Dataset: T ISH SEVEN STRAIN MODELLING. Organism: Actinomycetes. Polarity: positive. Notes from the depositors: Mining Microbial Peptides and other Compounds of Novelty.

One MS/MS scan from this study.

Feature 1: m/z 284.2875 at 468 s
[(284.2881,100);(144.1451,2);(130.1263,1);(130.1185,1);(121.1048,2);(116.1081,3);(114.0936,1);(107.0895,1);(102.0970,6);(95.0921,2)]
Formula: undetermined. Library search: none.
